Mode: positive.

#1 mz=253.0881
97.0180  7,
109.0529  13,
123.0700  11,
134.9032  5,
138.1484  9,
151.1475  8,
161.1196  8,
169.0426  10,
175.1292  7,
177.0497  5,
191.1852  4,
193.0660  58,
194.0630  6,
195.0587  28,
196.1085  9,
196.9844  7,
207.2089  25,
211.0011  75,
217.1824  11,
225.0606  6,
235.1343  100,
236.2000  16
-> Precursor loses C2H4O2 to 193.0660. Elutes at 38.7 min.

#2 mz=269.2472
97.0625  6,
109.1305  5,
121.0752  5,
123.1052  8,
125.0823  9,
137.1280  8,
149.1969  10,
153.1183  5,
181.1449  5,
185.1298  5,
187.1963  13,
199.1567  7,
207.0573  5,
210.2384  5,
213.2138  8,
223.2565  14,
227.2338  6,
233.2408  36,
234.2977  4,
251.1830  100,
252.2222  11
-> The ion is C17H33O2+. This scan alone may not settle the call. Much of the strong signal is not assigned to this ion. Elutes at 22.1 min.

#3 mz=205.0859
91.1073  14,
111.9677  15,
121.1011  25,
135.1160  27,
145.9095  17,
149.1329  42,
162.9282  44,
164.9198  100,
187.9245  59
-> Not annotated. Elutes at 18.7 min.

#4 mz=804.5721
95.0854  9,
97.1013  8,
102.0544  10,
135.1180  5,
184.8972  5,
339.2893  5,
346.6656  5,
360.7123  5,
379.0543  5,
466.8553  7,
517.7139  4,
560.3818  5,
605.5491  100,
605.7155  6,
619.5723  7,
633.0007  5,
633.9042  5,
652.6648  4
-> The ion is C43H83NO10P+. Estimated probability 0.92. Elutes at 18.3 min.
Peak formulas, by exact mass: 95.0854 = C7H11+; 97.1013 = C7H13+; 339.2893 = C21H39O3+; 605.5491 = C39H73O4+
Chance of each structure: PT(18:0/18:1(9Z)), CCCCCCCCC=CCCCCCCCC(=O)OC(COC(=O)CCCCCCCCCCCCCCCCC)COP(=O)(O)OC(C)C(N)C(=O)O as [M+H]+ 0.29; CCCCCCCCC=CCCCCCCCC(=O)OC(COC(=O)CCCCCCCCCCCCCCCCC)COP(=O)(O)OCC(NC)C(=O)O as [M+H]+ 0.15; CCCCCCCCC=CCCCCCCCC(=O)OC(COC(=O)CCCCCCCCCCCCCCCCC)COP(=O)(O)OCCNCC(=O)O as [M+H]+ 0.07; CCCCCCCCC=CCCCCCCCC(=O)OCC(COP(=O)(O)OCC(N)(CO)CO)OC(=O)CCCCCCCC=CCCCCCCCC as [M+H]+ 0.04; CCCCCCCCC=CCCCCCCCC(=O)OCC(COP(=O)(O)OCC(C)C(=O)O)OC(=O)CCCCCCCC=CCCCCCCCC as [M+NH4]+ 0.04; none of these 0.41

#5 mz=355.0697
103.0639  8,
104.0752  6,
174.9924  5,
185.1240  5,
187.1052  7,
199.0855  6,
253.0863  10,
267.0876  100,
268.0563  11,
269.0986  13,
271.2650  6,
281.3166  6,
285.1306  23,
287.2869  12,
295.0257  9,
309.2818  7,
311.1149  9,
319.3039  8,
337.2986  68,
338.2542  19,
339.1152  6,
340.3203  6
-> Likely siloxane background ion. This scan alone may not settle the call. Estimated probability 0.93. Elutes at 18.6 min.

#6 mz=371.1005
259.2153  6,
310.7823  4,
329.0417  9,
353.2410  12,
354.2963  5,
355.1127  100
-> Likely siloxane background ion. This scan alone may not settle the call. Estimated probability 0.93. Elutes at 23.3 min.

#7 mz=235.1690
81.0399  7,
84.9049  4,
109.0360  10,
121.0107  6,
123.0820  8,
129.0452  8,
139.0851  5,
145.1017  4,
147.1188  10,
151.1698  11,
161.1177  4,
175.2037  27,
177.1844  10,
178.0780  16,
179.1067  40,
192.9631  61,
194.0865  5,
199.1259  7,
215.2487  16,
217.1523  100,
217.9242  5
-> Precursor loses C4H8 to 179.1067. Elutes at 22.0 min.

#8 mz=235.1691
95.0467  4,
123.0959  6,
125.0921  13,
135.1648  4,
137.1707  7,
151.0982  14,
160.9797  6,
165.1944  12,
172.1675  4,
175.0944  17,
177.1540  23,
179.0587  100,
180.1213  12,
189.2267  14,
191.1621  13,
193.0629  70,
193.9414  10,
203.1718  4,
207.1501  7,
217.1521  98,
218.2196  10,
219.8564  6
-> Tentative composition C15H23O2+. This scan alone may not settle the call. Much of the strong signal is not assigned to this ion. Elutes at 36.8 min.

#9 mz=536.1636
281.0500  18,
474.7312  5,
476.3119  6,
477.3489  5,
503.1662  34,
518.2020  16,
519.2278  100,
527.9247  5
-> Likely siloxane background ion. This scan alone may not settle the call. Estimated probability 0.93. Elutes at 18.4 min.

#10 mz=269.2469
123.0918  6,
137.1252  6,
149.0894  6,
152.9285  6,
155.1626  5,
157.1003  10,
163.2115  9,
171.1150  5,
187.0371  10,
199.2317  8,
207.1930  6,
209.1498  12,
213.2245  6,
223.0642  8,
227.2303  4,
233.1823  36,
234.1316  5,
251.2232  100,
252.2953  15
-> Not annotated. Elutes at 25.5 min.

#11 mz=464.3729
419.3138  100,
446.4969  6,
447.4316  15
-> Tentative composition C28H50NO4+. Estimated probability 0.62. Elutes at 37.8 min.
Peak formulas, by exact mass: 419.3138 = C26H43O4+
Chance of each structure for C28H46O4 [M+NH4]+: Didecyl phthalate, CCCCCCCCCCOC(=O)c1ccccc1C(=O)OCCCCCCCCCC 0.18; none of these 0.82

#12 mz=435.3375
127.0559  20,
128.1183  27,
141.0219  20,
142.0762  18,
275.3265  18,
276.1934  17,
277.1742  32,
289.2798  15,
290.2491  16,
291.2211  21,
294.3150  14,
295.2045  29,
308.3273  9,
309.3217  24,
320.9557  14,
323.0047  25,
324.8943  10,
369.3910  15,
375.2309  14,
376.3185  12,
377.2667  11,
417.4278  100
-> Precursor loses C6H10O4 to 289.2798. Small ions: 128.1183 C6H14N3+. Elutes at 41.2 min.

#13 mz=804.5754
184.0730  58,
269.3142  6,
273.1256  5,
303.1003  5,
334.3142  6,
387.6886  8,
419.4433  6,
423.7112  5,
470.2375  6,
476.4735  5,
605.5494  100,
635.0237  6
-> Likely formula C43H82NO10P ([M+H]+, ion C43H83NO10P+). Likely class: Glycerophospholipids. This scan alone may not settle the call. Estimated probability 0.89. Elutes at 36.5 min.
Peak formulas, by exact mass: 184.0730 = C5H15NO4P+; 273.1256 = C13H22O4P+; 303.1003 = C20H15O3+; 605.5494 = C39H73O4+
Chance of each structure for C43H82NO10P [M+H]+: CCCCCCCCC=CCCCCCCCC(=O)OC(COC(=O)CCCCCCCCCCCCCCCCC)COP(=O)(O)OCCNCC(=O)O 0.30; PT(18:0/18:1(9Z)), CCCCCCCCC=CCCCCCCCC(=O)OC(COC(=O)CCCCCCCCCCCCCCCCC)COP(=O)(O)OC(C)C(N)C(=O)O 0.09; CCCCCCCCC=CCCCCCCCC(=O)OC(COC(=O)CCCCCCCCCCCCCCCCC)COP(=O)(O)OCC(NC)C(=O)O 0.05; none of these 0.56

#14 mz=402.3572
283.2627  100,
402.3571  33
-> Tentative composition C23H48NO4+. Estimated probability 0.88. Elutes at 20.8 min.
Peak formulas, by exact mass: 283.2627 = C18H35O2+; 402.3571 = precursor

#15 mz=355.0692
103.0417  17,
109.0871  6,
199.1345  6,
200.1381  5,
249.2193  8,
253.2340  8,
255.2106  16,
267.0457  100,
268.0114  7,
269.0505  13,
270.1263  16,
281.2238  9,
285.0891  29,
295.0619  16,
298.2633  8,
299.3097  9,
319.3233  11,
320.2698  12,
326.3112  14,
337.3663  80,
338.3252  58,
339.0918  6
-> Likely siloxane background ion. This scan alone may not settle the call. Estimated probability 0.93. Elutes at 23.2 min.

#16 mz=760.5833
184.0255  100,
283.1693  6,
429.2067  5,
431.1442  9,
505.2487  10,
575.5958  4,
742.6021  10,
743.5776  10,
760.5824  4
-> Tentative composition C42H83NO8P+. This scan alone may not settle the call. Elutes at 22.4 min.

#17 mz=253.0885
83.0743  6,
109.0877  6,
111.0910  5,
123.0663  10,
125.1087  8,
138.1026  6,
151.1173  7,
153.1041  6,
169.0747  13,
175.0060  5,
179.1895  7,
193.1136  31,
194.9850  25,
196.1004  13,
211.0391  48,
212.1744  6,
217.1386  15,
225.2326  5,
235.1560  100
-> Small ions: 138.1026 C7H12N3+, 123.0663 C5H7N4+. Elutes at 26.3 min.

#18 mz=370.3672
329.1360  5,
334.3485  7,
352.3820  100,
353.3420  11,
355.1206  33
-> Tentative composition C23H48NO2+. Much of the strong signal is not assigned to this ion. Elutes at 34.4 min.

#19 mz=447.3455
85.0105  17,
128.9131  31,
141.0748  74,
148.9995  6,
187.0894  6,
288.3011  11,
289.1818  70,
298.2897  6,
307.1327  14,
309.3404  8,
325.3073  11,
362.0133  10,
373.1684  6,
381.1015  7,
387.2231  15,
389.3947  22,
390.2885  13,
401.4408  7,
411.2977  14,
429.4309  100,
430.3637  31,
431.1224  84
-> Tentative composition C28H47O4+. Much of the strong signal is not assigned to this ion. Elutes at 24.5 min.

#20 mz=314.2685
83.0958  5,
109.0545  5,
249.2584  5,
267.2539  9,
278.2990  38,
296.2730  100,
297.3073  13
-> Tentative composition C18H36NO3+. Much of the strong signal is not assigned to this ion. Elutes at 22.6 min.

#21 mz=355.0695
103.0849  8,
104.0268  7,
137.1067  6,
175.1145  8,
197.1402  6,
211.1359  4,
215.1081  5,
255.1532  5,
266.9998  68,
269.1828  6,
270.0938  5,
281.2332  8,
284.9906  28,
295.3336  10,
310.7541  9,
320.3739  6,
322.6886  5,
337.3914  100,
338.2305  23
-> Likely siloxane background ion. This scan alone may not settle the call. Estimated probability 0.93. Elutes at 28.4 min.

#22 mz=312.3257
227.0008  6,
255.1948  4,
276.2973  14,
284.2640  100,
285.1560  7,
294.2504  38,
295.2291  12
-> Tentative composition C20H42NO+. This scan alone may not settle the call. Much of the strong signal is not assigned to this ion. Elutes at 26.8 min.

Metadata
Species: Homo sapiens
Mass spectrometer: LTQ Orbitrap Velos
Preparation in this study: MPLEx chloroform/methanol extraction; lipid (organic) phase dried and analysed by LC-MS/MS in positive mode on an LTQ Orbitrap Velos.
Time: 0 hours
Treatment: MERS-CoV delta35 mutant infection
Method: lipidomics, positive mode
Material: Calu-3 2B4 cells
Project: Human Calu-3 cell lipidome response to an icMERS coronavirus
